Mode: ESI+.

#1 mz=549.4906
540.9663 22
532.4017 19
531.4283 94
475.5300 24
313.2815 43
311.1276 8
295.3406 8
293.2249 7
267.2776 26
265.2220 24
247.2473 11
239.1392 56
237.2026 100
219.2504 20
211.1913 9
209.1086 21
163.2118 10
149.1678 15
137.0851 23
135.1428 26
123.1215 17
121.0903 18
Ion formula C35H65O4+; adduct and structure open. A better scan would help confirm this. Some main peaks are unassigned, so the spectrum may be mixed. Elutes at 15.0 min.

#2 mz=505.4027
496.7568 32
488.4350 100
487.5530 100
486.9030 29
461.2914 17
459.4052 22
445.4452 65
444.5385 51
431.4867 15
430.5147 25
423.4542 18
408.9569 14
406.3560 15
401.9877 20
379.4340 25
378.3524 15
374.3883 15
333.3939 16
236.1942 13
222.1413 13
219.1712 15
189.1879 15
Ion formula probably C30H53N2O4+. A better scan would help confirm this. Some main peaks are unassigned, so the spectrum may be mixed. Elutes at 15.1 min.

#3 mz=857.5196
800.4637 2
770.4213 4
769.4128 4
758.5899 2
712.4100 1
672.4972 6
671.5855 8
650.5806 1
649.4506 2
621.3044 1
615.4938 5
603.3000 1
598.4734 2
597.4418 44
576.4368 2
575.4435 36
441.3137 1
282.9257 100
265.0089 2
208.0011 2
Ion formula probably C43H79NaO13P+. A better scan would help confirm this. Some main peaks are unassigned, so the spectrum may be mixed. Elutes at 15.1 min.

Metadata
Organism or sample type: Homo sapiens
MS platform: LTQ Orbitrap Velos
This injection: material: cells; strain: HEK293T; treatment: viral protein NSP1 plasmid; time: 48 h
Dataset: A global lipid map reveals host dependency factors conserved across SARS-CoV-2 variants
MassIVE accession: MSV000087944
